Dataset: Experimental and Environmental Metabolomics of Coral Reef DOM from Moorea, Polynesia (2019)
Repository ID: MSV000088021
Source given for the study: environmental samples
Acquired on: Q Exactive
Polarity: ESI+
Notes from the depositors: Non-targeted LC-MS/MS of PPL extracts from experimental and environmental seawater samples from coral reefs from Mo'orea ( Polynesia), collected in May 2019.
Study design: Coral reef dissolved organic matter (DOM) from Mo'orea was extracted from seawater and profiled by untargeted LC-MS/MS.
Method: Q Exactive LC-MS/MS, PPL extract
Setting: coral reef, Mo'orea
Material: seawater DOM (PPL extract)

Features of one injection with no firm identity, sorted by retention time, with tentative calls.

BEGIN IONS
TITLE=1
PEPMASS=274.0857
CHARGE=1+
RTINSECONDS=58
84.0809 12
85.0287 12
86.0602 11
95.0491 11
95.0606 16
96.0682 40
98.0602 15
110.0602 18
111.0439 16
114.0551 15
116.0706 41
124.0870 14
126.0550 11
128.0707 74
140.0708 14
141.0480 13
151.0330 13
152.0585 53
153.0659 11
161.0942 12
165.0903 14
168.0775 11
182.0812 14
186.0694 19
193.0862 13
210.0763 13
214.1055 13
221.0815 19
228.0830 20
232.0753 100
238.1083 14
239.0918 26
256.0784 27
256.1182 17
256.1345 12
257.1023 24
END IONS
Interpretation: Ion formula probably C10H16N3O4S+.
Peaks:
- 232.0753 C8H14N3O3S+ loss of C2H2O
- 210.0763 C10H12NO4+ loss of H4N2S
- 186.0694 C7H12N3OS+ loss of C3H4O3
- 182.0812 C9H12NO3+ loss of CH4N2OS
- 168.0775 C7H10N3O2+
- 165.0903 C8H11N3O+•
- 161.0942 C9H11N3+•
- 153.0659 C7H9N2O2+
- 152.0585 C7H8N2O2+•
- 151.0330 C7H7N2S+
- 141.0480 C6H9N2S+
- 140.0708 C7H10NO2+
- 128.0707 C6H10NO2+
- 126.0550 C6H8NO2+
- 124.0870 C6H10N3+
- 116.0706 C5H10NO2+
- 114.0551 C5H8NO2+
- 111.0439 C6H7O2+
- 110.0602 C6H8NO+
- 98.0602 C5H8NO+
- 95.0606 C5H7N2+
- 95.0491 C6H7O+
- 86.0602 C4H8NO+
- 85.0287 C4H5O2+
- 84.0809 C5H10N+

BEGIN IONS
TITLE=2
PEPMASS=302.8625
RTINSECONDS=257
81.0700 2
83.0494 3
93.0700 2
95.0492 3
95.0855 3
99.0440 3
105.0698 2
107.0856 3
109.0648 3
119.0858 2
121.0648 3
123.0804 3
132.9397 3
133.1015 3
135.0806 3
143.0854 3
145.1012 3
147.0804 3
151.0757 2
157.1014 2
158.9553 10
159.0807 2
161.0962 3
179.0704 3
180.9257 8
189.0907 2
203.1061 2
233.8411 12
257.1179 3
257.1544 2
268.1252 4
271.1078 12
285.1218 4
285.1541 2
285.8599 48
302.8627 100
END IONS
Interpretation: Small ions: 99.0440 C5H7O2+, 95.0855 C7H11+, 95.0492 C6H7O+, 93.0700 C7H9+, 83.0494 C5H7O+.

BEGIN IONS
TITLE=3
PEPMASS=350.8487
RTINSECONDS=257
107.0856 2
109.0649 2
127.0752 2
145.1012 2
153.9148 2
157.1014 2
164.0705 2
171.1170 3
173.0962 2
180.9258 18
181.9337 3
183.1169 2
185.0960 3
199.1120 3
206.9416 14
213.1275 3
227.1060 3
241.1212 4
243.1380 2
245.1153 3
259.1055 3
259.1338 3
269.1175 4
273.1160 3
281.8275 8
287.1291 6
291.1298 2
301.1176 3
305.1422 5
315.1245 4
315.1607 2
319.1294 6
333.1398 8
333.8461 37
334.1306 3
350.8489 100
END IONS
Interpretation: Small ions: 145.1012 C11H13+, 127.0752 C7H11O2+, 109.0649 C7H9O+, 107.0856 C8H11+.

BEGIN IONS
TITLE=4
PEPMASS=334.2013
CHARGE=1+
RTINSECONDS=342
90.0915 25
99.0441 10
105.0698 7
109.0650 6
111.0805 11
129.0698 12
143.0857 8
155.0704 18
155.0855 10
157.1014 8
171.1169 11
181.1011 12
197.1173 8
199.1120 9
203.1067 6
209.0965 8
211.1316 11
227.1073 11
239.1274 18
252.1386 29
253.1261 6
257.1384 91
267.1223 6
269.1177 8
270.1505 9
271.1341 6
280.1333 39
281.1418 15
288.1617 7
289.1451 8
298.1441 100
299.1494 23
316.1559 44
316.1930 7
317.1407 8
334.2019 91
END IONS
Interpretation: Ion formula probably C19H28NO4+.

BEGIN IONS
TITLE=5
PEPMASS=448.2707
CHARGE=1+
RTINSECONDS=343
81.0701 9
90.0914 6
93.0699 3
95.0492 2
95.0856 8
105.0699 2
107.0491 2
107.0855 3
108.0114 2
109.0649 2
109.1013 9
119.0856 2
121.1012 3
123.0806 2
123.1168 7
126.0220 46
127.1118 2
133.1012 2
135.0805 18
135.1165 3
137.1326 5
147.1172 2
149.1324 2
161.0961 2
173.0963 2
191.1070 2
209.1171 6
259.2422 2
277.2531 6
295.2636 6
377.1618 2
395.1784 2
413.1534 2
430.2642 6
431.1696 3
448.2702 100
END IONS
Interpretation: Small ions: 149.1324 C11H17+, 137.1326 C10H17+, 135.1165 C10H15+, 135.0805 C9H11O+, 123.1168 C9H15+, 123.0806 C8H11O+, 121.1012 C9H13+, 119.0856 C9H11+, 109.1013 C8H13+, 109.0649 C7H9O+, 107.0855 C8H11+, 95.0856 C7H11+, 95.0492 C6H7O+, 93.0699 C7H9+, 90.0914 C4H12NO+, 81.0701 C6H9+.

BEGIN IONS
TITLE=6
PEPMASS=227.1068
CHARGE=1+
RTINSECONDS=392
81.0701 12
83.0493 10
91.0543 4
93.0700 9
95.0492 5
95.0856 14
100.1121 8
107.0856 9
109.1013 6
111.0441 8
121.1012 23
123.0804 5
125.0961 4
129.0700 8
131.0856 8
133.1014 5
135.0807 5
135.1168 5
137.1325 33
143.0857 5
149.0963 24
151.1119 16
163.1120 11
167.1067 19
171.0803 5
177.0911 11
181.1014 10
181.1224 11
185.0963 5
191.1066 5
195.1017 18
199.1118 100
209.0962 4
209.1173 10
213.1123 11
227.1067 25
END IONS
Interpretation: Composition C15H15O2+; not identified further.

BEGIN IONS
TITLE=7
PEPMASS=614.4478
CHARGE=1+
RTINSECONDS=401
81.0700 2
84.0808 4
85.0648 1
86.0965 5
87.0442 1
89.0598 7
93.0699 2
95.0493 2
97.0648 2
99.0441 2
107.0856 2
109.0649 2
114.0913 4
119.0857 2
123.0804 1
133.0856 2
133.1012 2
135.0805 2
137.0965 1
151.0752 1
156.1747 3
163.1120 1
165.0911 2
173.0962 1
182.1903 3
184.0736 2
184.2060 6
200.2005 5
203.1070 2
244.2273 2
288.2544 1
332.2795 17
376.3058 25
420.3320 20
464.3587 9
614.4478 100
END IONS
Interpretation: Ion formula probably C30H64NO11+.
Peaks:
- 614.4478 C30H64NO11+ (precursor)
- 464.3587 C24H50NO7+
- 420.3320 C22H46NO6+
- 376.3058 C20H42NO5+
- 332.2795 C18H38NO4+
- 288.2544 C16H34NO3+
- 244.2273 C14H30NO2+
- 203.1070 C13H15O2+
- 200.2005 C12H26NO+
- 184.2060 C12H26N+
- 182.1903 C12H24N+
- 173.0962 C12H13O+
- 165.0911 C10H13O2+
- 163.1120 C11H15O+
- 156.1747 C10H22N+
- 151.0752 C9H11O2+
- 137.0965 C9H13O+
- 135.0805 C9H11O+
- 133.1012 C10H13+
- 133.0856 C6H13O3+
- 123.0804 C8H11O+
- 119.0857 C9H11+
- 114.0913 C6H12NO+
- 109.0649 C7H9O+
- 107.0856 C8H11+
- 99.0441 C5H7O2+
- 97.0648 C6H9O+
- 95.0493 C6H7O+
- 93.0699 C7H9+
- 89.0598 C4H9O2+
- 87.0442 C4H7O2+
- 86.0965 C5H12N+
- 85.0648 C5H9O+
- 84.0808 C5H10N+
- 81.0700 C6H9+

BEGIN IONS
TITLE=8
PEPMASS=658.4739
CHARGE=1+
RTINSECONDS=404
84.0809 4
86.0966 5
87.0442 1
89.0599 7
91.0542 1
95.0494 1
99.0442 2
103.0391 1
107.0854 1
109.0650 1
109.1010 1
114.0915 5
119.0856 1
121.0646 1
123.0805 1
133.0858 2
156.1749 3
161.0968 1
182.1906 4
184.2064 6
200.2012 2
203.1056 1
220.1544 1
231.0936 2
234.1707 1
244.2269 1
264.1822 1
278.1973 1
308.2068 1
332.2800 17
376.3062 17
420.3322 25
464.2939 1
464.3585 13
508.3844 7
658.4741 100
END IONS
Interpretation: Ion formula probably C32H68NO12+.
Peaks:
- 658.4741 C32H68NO12+ (precursor)
- 508.3844 C26H54NO8+
- 464.3585 C24H50NO7+
- 420.3322 C22H46NO6+
- 376.3062 C20H42NO5+
- 332.2800 C18H38NO4+
- 308.2068 C14H30NO6+
- 244.2269 C14H30NO2+
- 234.1707 C11H24NO4+
- 220.1544 C10H22NO4+
- 200.2012 C12H26NO+
- 184.2064 C12H26N+
- 182.1906 C12H24N+
- 156.1749 C10H22N+
- 133.0858 C6H13O3+
- 123.0805 C8H11O+
- 119.0856 C9H11+
- 114.0915 C6H12NO+
- 99.0442 C5H7O2+
- 95.0494 C6H7O+
- 89.0599 C4H9O2+
- 87.0442 C4H7O2+
- 86.0966 C5H12N+
- 84.0809 C5H10N+
Structure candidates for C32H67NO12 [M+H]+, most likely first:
- CCCCCCCCN(CCOCCOCCOCCOCCOCCO)CCOCCOCCOCCOCCOCCO (in silico) 16%
- something else 84%

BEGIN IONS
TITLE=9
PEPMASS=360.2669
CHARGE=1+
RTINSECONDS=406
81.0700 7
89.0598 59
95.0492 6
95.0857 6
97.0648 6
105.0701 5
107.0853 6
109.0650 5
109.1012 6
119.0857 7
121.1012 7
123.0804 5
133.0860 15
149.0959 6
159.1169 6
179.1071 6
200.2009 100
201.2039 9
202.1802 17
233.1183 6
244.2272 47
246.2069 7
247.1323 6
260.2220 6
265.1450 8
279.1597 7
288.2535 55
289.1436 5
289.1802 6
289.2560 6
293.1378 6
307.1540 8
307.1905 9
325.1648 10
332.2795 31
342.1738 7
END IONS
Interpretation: Small ions: 159.1169 C12H15+, 149.0959 C10H13O+, 133.0860 C6H13O3+, 123.0804 C8H11O+, 121.1012 C9H13+, 119.0857 C9H11+, 109.1012 C8H13+, 109.0650 C7H9O+, 107.0853 C8H11+, 105.0701 C8H9+, 97.0648 C6H9O+, 95.0857 C7H11+, 95.0492 C6H7O+, 89.0598 C4H9O2+, 81.0700 C6H9+.

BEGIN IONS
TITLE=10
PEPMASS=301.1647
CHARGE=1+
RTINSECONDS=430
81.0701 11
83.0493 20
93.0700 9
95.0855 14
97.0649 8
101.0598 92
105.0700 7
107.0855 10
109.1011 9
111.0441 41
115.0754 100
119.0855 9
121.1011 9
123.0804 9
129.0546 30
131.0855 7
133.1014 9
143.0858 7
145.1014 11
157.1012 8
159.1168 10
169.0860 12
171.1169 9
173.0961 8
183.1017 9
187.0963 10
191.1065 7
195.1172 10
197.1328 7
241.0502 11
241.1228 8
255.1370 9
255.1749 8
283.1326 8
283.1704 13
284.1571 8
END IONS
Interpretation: Ion formula probably C15H25O6+. Another ion of the same compound would help confirm this.
Peaks:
- 191.1065 C12H15O2+
- 187.0963 C9H15O4+
- 183.1017 C10H15O3+
- 173.0961 C12H13O+
- 171.1169 C13H15+
- 169.0860 C9H13O3+
- 159.1168 C12H15+
- 157.1012 C12H13+
- 145.1014 C11H13+
- 143.0858 C11H11+
- 133.1014 C10H13+
- 131.0855 C10H11+
- 129.0546 C6H9O3+
- 123.0804 C8H11O+
- 121.1011 C9H13+
- 119.0855 C9H11+
- 115.0754 C6H11O2+
- 111.0441 C6H7O2+
- 109.1011 C8H13+
- 107.0855 C8H11+
- 105.0700 C8H9+
- 101.0598 C5H9O2+
- 97.0649 C6H9O+
- 95.0855 C7H11+
- 93.0700 C7H9+
- 83.0493 C5H7O+
- 81.0701 C6H9+

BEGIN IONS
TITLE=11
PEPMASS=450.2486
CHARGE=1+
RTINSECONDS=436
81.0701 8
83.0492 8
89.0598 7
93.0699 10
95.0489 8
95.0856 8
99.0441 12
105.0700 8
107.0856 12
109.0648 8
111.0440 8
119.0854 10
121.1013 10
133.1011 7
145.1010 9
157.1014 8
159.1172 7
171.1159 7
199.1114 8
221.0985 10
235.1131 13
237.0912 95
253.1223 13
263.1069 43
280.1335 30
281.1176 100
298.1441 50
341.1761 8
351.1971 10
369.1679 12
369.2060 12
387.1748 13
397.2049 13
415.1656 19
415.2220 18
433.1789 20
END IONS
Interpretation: Ion formula probably C24H36NO7+. Much of the strong signal is not assigned to this ion.

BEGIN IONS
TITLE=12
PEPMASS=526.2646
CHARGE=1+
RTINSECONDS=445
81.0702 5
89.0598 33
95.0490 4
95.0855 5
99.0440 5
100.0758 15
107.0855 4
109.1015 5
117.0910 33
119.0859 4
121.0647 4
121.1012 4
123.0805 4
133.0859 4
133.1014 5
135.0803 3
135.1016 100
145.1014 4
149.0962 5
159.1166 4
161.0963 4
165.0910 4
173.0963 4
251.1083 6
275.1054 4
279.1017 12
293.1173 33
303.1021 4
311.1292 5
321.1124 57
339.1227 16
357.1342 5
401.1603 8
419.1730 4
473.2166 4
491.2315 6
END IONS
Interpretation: Likely formula C26H36O10 ([M+NH4]+, ion C26H40NO10+).
Peaks:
- 279.1017 C18H15O3+
- 159.1166 C12H15+
- 149.0962 C10H13O+
- 135.1016 C6H15O3+
- 133.1014 C10H13+
- 133.0859 C6H13O3+
- 119.0859 C9H11+
- 117.0910 C6H13O2+
- 109.1015 C8H13+
- 107.0855 C8H11+
- 99.0440 C5H7O2+
- 95.0855 C7H11+
- 95.0490 C6H7O+
- 89.0598 C4H9O2+
- 81.0702 C6H9+

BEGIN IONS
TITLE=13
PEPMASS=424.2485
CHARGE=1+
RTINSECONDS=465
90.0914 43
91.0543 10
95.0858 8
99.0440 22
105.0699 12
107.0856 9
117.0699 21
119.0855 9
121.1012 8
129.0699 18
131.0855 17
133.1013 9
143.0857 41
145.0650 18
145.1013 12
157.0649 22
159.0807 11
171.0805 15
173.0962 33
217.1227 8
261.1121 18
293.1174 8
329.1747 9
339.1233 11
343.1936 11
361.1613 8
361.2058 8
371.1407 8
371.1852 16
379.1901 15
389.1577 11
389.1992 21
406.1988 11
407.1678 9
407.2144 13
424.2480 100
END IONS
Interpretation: Losses from the precursor: C2H7N to 379.1901. Tentative formulas, best first: C26H34NO4+ (score 0.67, explains 87%). Assuming C26H34NO4+: fragments: 379.1901 C24H27O4+, 329.1747 C20H25O4+, 293.1174 C19H17O3+, 261.1121 C15H17O4+, 217.1227 C14H17O2+, 173.0962 C12H13O+, 171.0805 C12H11O+, 159.0807 C11H11O+, 157.0649 C11H9O+, 145.1013 C11H13+, 145.0650 C10H9O+, 143.0857 C11H11+, 133.1013 C10H13+, 131.0855 C10H11+, 129.0699 C10H9+, 121.1012 C9H13+, 119.0855 C9H11+, 117.0699 C9H9+, 107.0856 C8H11+, 105.0699 C8H9+, 99.0440 C5H7O2+, 95.0858 C7H11+, 91.0543 C7H7+, 90.0914 C4H12NO+.

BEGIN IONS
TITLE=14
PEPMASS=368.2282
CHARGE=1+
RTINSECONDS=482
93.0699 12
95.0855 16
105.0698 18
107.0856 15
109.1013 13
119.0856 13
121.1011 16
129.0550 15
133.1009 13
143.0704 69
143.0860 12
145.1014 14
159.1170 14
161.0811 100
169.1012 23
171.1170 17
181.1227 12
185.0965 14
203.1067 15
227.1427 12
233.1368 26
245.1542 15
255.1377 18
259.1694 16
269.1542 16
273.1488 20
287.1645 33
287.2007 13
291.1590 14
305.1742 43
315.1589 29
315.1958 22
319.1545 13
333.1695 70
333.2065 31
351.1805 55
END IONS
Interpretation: Small ions: 161.0811 C7H13O4+, 159.1170 C12H15+, 145.1014 C11H13+, 143.0860 C11H11+, 143.0704 C7H11O3+, 133.1009 C10H13+, 129.0550 C6H9O3+, 121.1011 C9H13+, 119.0856 C9H11+, 109.1013 C8H13+, 107.0856 C8H11+, 105.0698 C8H9+, 95.0855 C7H11+, 93.0699 C7H9+.

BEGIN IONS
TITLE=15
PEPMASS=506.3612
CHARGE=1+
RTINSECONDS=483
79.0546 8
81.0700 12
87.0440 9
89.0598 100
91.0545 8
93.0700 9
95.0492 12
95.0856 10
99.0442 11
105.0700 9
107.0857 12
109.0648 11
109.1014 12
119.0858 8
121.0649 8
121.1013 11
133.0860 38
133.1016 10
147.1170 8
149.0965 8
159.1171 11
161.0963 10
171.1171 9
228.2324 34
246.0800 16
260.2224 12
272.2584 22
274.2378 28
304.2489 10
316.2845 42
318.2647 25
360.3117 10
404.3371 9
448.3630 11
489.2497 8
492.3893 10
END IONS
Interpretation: Tentative formulas, best first: C26H53NO6P+ (score 0.76, explains 100%). Top candidate: [M+H]+ of C26H52NO6P. Assuming C26H53NO6P+: fragment formulas: 316.2845 C18H38NO3+, 274.2378 C15H32NO3+, 272.2584 C16H34NO2+, 260.2224 C14H30NO3+, 228.2324 C14H30NO+, 171.1171 C13H15+, 161.0963 C11H13O+, 159.1171 C12H15+, 149.0965 C10H13O+, 147.1170 C11H15+, 133.1016 C10H13+, 121.1013 C9H13+, 121.0649 C8H9O+, 119.0858 C9H11+, 109.1014 C8H13+, 109.0648 C7H9O+, 107.0857 C8H11+, 105.0700 C8H9+, 99.0442 C5H7O2+, 95.0856 C7H11+, 95.0492 C6H7O+, 93.0700 C7H9+, 91.0545 C7H7+, 87.0440 C4H7O2+, 81.0700 C6H9+, 79.0546 C6H7+.

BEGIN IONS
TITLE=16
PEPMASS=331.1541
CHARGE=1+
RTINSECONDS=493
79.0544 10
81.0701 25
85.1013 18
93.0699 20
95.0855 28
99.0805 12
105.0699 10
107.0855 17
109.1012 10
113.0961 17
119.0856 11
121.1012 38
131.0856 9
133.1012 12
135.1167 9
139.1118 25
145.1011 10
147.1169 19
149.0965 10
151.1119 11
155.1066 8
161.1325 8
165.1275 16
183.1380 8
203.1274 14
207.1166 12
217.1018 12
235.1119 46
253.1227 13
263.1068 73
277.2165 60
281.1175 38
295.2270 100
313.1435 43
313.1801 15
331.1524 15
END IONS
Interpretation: Likely formula C19H22O5 ([M+H]+, ion C19H23O5+). A better scan would help confirm this.
Peaks:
- 331.1524 C19H23O5+ (precursor)
- 313.1435 C19H21O4+ loss of H2O
- 281.1175 C18H17O3+ loss of CH6O2
- 263.1068 C18H15O2+ loss of CH8O3
- 253.1227 C17H17O2+ loss of C2H6O3
- 235.1119 C17H15O+ loss of C2H8O4
- 217.1018 C17H13+
- 207.1166 C16H15+
- 183.1380 C11H19O2+
- 165.1275 C11H17O+
- 161.1325 C12H17+
- 155.1066 C9H15O2+
- 151.1119 C10H15O+
- 149.0965 C10H13O+
- 147.1169 C11H15+
- 145.1011 C11H13+
- 139.1118 C9H15O+
- 135.1167 C10H15+
- 133.1012 C10H13+
- 131.0856 C10H11+
- 121.1012 C9H13+
- 119.0856 C9H11+
- 113.0961 C7H13O+
- 109.1012 C8H13+
- 107.0855 C8H11+
- 105.0699 C8H9+
- 99.0805 C6H11O+
- 95.0855 C7H11+
- 93.0699 C7H9+
- 85.1013 C6H13+
- 81.0701 C6H9+
- 79.0544 C6H7+
